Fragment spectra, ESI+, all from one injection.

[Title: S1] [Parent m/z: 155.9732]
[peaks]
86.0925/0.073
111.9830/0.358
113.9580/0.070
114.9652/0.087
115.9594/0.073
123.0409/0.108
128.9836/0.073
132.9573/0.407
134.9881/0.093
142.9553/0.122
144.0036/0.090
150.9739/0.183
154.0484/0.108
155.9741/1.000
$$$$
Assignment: Reads as inorganic or metal-containing ion. This scan alone may not settle the call. Elutes at 3.8 min.

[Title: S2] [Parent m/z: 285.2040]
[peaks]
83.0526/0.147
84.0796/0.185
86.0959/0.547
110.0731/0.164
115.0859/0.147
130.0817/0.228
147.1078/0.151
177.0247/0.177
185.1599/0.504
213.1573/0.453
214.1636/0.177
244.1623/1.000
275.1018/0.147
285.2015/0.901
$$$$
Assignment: Fragments with one fitting formula: 86.0959 C5H12N+, 84.0796 C5H10N+. No confident formula. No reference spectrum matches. Elutes at 3.8 min.

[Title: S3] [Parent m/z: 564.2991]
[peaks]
84.0773/0.112
86.0960/0.379 [C5H12N+]
148.0575/0.106
187.1468/0.110 [C14H19+]
211.1466/0.148 [C16H19+]
223.1053/0.112
266.1534/0.229 [C18H20NO+]
297.1642/0.116
367.6740/0.112
561.2335/0.138
561.6251/0.180
562.2958/0.126
562.7694/0.112
564.2993/1.000 [C28H48NNaO7P+ (precursor)]
$$$$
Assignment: Best ion formula, uncertain: C28H48NNaO7P+. This ion alone may not settle the call. Elutes at 3.9 min.

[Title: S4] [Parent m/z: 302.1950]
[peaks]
81.0699/0.099 [C6H9+]
85.0282/0.046 [C4H5O2+]
85.0644/0.015 [C5H9O+]
99.0793/0.183 [C6H11O+]
102.0532/0.015 [C4H8NO2+]
144.0789/0.014 [C10H10N+]
144.1017/0.039 [C7H14NO2+]
145.0466/0.022
159.0918/0.071
160.0867/0.016
243.1209/0.056 [C12H19O5+ (loss of C3H9N)]
285.1213/0.029
300.1862/0.018
302.1947/1.000 [C15H28NO5+ (precursor)]
$$$$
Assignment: Likely formula C15H27NO5 ([M+H]+, ion C15H28NO5+). This scan alone may not settle the call. Elutes at 3.9 min.

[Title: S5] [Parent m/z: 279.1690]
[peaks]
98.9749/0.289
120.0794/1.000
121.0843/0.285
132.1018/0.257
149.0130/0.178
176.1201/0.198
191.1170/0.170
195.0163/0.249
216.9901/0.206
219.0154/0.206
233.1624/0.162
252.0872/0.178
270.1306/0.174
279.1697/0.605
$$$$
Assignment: Likely formula C15H22N2O3 ([M+H]+, ion C15H23N2O3+). Some main peaks are unassigned, so the spectrum may be mixed. Elutes at 3.9 min.

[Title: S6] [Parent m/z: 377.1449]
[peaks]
86.0957/0.196 [C5H12N+]
120.0679/0.084
150.0600/0.117
169.1338/0.095 [C9H17N2O+]
172.0862/0.185 [C10H10N3+]
199.0573/0.382
200.0773/0.101
216.0769/0.073
229.1140/0.106
243.0868/0.424
255.0942/0.079 [C11H15N2O5+]
359.1372/0.079
375.3979/0.093
377.1438/1.000 [C17H21N4O6+ (precursor)]
$$$$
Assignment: Tentatively Riboflavin, Cc1cc2nc3c(=O)[nH]c(=O)nc-3n(CC(O)C(O)C(O)CO)c2cc1C (C17H20N4O6, [M+H]+). Likely class: Pteridines and derivatives. Elutes at 3.9 min.
Chance of each structure for C17H20N4O6 [M+H]+: Riboflavin, Cc1cc2nc3c(=O)[nH]c(=O)nc-3n(CC(O)C(O)C(O)CO)c2cc1C 58%; Cc1ccc2c(nc3c(=O)[nH]c(=O)nc-3n2CC(O)C(O)C(O)CO)c1C 10%; something else 32%

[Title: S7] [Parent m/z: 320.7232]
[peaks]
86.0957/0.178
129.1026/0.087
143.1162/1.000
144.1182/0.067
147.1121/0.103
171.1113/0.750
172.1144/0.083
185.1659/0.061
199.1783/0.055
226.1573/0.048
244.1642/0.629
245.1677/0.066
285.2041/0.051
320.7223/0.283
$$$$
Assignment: Fragments with one fitting formula: 86.0957 C5H12N+. No confident formula. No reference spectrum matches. Elutes at 4.0 min.

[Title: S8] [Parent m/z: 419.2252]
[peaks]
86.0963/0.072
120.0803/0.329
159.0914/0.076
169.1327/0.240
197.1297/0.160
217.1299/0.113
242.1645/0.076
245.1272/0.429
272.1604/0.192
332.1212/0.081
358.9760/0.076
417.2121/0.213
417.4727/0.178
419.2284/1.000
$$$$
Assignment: Fragments with one fitting formula: 120.0803 C8H10N+, 86.0963 C5H12N+. No confident formula. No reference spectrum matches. Elutes at 4.0 min.

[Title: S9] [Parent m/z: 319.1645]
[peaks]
84.0427/0.033 [C4H6NO+]
84.0790/0.043 [C5H10N+]
85.0274/0.272 [C4H5O2+]
86.0957/0.065 [C5H12N+]
129.1046/0.045
130.0635/0.485 [C9H8N+]
131.0667/0.078
143.1161/0.039 [C7H15N2O+]
171.1158/0.077 [C13H15+]
176.0678/0.118 [C10H10NO2+]
226.1516/0.027
244.1666/0.063 [C16H22NO+ (loss of CHNO3)]
253.0933/0.029 [C15H13N2O2+ (loss of C2H10O2)]
319.1644/1.000 [C17H23N2O4+ (precursor)]
$$$$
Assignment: Tentatively C[N+](C)(C)CC(CC(=O)[O-])OC(=O)Cc1c[nH]c2ccccc12 (C17H22N2O4, [M+H]+). Elutes at 4.0 min.
Chance of each structure for C17H22N2O4 [M+H]+: C[N+](C)(C)CC(CC(=O)[O-])OC(=O)Cc1c[nH]c2ccccc12 58%; something else 42%

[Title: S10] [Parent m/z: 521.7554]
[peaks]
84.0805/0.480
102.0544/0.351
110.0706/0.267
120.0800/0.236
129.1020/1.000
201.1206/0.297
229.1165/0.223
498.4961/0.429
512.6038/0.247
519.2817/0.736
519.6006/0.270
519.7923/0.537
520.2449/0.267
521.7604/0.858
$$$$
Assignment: Fragments with one fitting formula: 120.0800 C8H10N+, 102.0544 C4H8NO2+, 84.0805 C5H10N+. No confident formula. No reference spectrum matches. Elutes at 4.0 min.

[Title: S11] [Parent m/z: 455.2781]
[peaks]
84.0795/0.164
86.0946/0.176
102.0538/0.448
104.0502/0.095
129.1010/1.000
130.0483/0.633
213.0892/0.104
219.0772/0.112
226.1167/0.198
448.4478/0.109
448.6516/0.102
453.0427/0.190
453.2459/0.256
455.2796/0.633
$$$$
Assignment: Fragments with one fitting formula: 102.0538 C4H8NO2+, 86.0946 C5H12N+, 84.0795 C5H10N+. No confident formula. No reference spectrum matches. Elutes at 4.1 min.

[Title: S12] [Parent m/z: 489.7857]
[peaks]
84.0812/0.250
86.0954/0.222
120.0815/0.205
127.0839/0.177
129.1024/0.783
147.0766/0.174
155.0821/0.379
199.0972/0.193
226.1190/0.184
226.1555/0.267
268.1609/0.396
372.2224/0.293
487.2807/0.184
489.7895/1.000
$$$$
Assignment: Fragments with one fitting formula: 129.1024 C6H13N2O+, 86.0954 C5H12N+, 84.0812 C5H10N+. No confident formula. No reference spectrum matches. Elutes at 4.1 min.

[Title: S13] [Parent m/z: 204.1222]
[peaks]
84.0535/0.024
86.0966/0.096 [C5H12N+]
90.0552/0.026
132.1007/0.085 [C6H14NO2+ (loss of C3H4O2)]
144.0503/0.028
157.1378/0.027
158.1159/1.000 [C8H16NO2+ (loss of CH2O2)]
159.1185/0.084
184.0556/0.035
186.1132/0.103
186.1557/0.024
187.1224/0.038
188.0668/0.044
204.1237/0.237 [C9H18NO4+ (precursor)]
$$$$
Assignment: Ion formula C9H18NO4+; adduct and structure open. This scan alone may not settle the call. Elutes at 4.1 min.

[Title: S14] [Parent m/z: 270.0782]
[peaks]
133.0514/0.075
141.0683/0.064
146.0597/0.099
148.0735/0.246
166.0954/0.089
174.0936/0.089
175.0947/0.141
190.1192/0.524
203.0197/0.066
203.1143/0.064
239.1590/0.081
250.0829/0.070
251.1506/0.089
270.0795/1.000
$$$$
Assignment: Best ion formula, uncertain: C12H16NO4S+. This scan alone may not settle the call. Elutes at 4.2 min.

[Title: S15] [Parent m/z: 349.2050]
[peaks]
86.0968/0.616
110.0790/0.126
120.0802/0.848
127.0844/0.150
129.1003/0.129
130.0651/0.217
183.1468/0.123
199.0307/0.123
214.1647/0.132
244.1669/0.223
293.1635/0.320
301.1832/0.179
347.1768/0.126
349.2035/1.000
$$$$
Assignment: Fragments with one fitting formula: 130.0651 C9H8N+, 120.0802 C8H10N+, 86.0968 C5H12N+. No confident formula. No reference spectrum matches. Elutes at 4.2 min.

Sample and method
Organism: Mus musculus
MS platform: Bruker impact HD (Q-TOF)
Study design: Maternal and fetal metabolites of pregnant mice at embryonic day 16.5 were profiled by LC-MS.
Time: embryonic day 16.5
Project: Maternal and fetal metabolites GF/SPF E16.5 (mouse)
